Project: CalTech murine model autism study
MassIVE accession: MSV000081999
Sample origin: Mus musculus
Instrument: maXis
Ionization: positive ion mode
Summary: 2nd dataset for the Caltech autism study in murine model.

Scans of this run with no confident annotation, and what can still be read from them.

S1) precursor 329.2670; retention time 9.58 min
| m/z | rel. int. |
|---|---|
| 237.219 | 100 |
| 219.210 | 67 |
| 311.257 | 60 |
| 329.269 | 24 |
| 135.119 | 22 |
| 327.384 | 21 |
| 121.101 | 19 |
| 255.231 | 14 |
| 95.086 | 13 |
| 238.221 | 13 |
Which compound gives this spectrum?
Peaks explained: 311.257 C19H35O3+, 255.231 C16H31O2+, 237.219 C16H29O+, 219.210 C16H27+, 121.101 C9H13+, 95.086 C7H11+. Probably MG 16:1, C19H36O4, as [M+H]+. (p = 0.76)

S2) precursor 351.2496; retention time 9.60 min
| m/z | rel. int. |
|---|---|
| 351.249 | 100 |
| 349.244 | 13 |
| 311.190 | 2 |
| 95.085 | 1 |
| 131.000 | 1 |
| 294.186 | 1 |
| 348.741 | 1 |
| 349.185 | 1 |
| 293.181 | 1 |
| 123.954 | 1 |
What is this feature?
Best ion formula, uncertain: C19H36NaO4+. This ion alone may not settle the call.

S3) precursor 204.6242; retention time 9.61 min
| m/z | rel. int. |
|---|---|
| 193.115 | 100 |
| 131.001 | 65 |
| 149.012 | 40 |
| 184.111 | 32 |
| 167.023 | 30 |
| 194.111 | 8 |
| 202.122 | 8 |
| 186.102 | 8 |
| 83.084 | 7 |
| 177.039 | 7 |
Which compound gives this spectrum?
No confident formula. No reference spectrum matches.

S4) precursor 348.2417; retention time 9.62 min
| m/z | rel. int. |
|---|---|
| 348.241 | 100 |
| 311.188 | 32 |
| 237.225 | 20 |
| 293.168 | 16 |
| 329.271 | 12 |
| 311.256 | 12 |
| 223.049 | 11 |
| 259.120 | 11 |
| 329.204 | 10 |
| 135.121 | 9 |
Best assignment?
No confident formula. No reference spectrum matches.

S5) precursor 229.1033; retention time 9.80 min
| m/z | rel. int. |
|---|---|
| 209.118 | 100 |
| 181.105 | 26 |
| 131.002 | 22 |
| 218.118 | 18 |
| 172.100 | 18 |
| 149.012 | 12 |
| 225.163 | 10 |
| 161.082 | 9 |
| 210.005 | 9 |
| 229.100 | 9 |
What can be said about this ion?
No confident formula. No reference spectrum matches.

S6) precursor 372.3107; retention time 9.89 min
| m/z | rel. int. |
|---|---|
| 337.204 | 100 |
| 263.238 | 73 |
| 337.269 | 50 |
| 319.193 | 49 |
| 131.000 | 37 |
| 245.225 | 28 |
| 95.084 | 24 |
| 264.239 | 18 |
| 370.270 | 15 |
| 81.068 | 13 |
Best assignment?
Best ion formula, uncertain: C21H42NO4+. This ion alone may not settle the call. Some main peaks are unassigned, so the spectrum may be mixed.

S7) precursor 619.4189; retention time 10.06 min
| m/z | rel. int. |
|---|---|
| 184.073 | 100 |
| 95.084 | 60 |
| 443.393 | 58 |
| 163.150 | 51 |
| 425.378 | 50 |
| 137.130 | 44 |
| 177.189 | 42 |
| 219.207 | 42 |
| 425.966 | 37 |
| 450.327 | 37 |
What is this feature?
No confident formula. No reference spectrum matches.

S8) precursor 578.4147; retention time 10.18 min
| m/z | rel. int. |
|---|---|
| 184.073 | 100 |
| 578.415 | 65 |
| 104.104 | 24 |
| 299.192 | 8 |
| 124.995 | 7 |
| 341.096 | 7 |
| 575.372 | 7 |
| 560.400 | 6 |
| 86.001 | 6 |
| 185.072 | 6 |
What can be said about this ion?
Probably LPC 22:1, C30H60NO7P, as [M+H]+. (p = 0.74)

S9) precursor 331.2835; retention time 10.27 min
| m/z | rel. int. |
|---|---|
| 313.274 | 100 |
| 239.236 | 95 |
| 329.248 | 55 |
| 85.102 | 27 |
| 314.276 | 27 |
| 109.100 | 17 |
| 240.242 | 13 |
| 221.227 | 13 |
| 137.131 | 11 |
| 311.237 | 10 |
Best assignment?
Composition C19H39O4+; not identified further. This scan alone may not settle the call.

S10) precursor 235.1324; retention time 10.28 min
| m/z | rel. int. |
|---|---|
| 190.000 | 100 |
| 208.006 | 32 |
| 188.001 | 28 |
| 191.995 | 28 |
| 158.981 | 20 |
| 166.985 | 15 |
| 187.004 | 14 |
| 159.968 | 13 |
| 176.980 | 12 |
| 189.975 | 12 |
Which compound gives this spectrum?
No confident formula. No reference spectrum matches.

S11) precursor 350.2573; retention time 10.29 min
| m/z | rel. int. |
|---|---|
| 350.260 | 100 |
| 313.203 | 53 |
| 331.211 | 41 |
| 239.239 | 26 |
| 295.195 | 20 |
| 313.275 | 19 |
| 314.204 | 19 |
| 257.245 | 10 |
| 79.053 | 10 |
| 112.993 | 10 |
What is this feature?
No confident formula. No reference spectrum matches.

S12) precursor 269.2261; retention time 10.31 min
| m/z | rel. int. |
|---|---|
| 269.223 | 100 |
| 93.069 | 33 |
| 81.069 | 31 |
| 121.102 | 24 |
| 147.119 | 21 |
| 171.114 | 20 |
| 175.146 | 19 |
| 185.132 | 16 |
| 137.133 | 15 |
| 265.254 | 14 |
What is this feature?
By mass alone: 93.069 C7H9+. No confident formula. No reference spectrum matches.

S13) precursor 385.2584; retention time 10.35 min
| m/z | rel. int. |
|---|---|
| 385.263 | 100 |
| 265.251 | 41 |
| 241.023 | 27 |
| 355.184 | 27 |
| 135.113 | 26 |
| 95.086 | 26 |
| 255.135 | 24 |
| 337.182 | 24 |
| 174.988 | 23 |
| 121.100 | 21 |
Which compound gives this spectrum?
By mass alone: 121.100 C9H13+, 95.086 C7H11+. No confident formula. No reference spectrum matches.

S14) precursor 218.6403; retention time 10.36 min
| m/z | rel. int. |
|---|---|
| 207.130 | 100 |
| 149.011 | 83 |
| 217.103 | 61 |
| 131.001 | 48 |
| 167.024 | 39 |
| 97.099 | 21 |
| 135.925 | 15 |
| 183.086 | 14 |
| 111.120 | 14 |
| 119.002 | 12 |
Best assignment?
No confident formula. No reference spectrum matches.

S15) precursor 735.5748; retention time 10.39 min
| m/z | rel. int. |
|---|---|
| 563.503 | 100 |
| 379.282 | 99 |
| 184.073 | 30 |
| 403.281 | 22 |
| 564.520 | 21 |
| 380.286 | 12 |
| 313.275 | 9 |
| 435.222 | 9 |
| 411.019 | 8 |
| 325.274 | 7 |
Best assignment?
Best ion formula, uncertain: C42H80NaO8+. This scan alone may not settle the call. (p = 0.77)

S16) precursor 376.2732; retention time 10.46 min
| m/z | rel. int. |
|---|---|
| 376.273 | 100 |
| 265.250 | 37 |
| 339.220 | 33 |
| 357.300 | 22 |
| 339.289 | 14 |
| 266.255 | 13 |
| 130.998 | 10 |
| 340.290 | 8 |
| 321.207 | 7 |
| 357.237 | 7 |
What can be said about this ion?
No confident formula. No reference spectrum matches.

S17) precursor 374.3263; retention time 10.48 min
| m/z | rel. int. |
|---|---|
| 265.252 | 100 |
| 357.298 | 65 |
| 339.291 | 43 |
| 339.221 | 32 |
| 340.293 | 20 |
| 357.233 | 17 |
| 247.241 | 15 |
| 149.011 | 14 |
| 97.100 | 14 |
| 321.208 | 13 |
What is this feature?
Losses from the precursor: NH3 to 357.298. Best ion formula, uncertain: C21H44NO4+. This ion alone may not settle the call.

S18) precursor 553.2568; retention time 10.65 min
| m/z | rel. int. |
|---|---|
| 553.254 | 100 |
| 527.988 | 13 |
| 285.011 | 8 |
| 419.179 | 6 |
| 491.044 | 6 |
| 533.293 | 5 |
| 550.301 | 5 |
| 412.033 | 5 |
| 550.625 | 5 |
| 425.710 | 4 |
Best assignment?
Best ion formula, uncertain: C34H34N4NaO2+. This ion alone may not settle the call.

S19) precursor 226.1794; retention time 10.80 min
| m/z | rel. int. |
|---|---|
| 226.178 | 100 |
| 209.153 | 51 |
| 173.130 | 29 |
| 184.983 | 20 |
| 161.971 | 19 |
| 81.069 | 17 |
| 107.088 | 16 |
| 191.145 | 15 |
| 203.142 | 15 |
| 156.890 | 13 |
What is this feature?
Losses from the precursor: NH3 to 209.153. Assigned ions: 209.153 C13H21O2+, 81.069 C6H9+. Composition C13H24NO2+; not identified further.

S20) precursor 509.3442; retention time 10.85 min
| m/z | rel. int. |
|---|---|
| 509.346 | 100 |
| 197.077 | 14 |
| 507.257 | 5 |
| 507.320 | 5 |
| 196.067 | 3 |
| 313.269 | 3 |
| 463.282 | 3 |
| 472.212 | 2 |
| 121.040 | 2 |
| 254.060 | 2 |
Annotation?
No confident formula. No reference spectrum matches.

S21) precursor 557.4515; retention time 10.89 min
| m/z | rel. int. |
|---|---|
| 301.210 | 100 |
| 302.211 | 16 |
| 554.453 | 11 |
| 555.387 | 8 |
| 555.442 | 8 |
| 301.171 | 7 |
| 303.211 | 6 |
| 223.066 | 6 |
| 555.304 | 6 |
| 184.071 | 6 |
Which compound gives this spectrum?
Formula candidates: C31H61N2O6+, score 0.09. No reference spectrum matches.

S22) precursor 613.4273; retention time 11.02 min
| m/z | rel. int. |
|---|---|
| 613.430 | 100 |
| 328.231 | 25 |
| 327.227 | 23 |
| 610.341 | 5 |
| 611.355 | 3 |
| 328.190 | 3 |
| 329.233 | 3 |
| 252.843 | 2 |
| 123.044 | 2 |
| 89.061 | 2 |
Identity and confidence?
By mass alone: 123.044 C7H7O2+. No confident formula. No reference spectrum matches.

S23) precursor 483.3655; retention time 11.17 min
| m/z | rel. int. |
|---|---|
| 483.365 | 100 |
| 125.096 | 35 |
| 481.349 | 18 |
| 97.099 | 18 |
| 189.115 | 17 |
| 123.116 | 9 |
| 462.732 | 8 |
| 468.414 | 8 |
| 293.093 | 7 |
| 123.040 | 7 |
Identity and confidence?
By mass alone: 125.096 C8H13O+, 123.116 C9H15+. No confident formula. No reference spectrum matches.

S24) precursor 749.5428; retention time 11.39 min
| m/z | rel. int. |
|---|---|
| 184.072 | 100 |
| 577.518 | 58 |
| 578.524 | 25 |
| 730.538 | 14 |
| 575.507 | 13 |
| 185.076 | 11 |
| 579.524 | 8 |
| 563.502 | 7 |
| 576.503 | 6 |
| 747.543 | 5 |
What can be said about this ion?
Likely formula C39H74NO9P ([M+NH4]+, ion C39H78N2O9P+). (p = 0.74)

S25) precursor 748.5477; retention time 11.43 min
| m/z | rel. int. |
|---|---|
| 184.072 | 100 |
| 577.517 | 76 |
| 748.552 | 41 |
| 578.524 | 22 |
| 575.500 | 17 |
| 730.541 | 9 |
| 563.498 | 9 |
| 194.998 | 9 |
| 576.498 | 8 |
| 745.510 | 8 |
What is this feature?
Main product ions: 578.524 C33H73NO4P+, 577.517 C37H69O4+, 184.072 C5H15NO4P+. Probably PS O-34:1, C40H78NO9P, as [M+H]+. (p = 0.83)

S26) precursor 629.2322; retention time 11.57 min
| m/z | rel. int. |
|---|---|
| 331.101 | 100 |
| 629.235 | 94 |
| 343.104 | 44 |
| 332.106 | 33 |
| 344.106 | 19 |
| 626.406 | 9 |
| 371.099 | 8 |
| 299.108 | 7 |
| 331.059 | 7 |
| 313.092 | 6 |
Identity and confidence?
Formula candidates: C31H37N2O12+, score 0.10. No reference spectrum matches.

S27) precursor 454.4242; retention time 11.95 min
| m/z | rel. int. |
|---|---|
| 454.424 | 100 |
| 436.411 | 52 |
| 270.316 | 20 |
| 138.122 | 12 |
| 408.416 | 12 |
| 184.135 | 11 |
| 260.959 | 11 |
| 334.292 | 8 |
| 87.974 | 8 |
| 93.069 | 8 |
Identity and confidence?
Main product ions: 436.411 C28H54NO2+, 93.069 C7H9+. Composition C28H56NO3+; not identified further.

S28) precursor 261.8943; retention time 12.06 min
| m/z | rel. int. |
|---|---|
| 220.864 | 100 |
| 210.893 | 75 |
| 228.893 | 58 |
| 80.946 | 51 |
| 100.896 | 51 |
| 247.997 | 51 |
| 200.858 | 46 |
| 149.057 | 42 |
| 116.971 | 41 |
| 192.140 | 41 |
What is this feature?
Reads as inorganic or metal-containing ion. (p = 0.65)

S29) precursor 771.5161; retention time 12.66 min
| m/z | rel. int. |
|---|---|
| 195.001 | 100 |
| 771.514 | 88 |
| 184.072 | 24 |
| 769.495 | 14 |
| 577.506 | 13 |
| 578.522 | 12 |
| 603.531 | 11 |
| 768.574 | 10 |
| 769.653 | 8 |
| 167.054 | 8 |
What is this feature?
Fragment formulas: 603.531 C39H71O4+, 167.054 C5H11O6+. Best ion formula, uncertain: C42H76O10P+.

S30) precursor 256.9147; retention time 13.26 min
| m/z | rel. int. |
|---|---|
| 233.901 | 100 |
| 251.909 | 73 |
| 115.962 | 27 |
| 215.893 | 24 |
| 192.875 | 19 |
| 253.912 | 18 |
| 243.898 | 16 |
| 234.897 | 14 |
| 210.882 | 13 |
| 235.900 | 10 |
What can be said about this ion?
Reads as inorganic or metal-containing ion. (p = 0.65)

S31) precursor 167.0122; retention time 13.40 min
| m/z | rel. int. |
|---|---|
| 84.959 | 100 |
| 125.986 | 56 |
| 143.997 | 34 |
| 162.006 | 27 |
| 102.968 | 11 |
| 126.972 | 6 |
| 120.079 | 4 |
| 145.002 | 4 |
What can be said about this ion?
Reads as inorganic or metal-containing ion. (p = 0.80)

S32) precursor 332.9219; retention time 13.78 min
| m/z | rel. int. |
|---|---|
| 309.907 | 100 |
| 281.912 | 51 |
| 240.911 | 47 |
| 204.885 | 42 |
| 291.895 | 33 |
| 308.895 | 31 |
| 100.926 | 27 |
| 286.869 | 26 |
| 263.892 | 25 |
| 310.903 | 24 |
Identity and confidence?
Reads as inorganic or metal-containing ion. (p = 0.65)

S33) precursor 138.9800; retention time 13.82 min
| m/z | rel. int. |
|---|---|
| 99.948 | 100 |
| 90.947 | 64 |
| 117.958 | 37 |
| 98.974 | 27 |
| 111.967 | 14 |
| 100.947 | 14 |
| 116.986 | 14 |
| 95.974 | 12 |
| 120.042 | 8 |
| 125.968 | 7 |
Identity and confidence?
Reads as inorganic or metal-containing ion. (p = 0.80)

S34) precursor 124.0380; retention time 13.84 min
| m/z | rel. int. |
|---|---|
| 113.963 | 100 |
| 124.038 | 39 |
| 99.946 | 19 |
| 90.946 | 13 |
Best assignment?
Reads as inorganic or metal-containing ion. (p = 0.80)
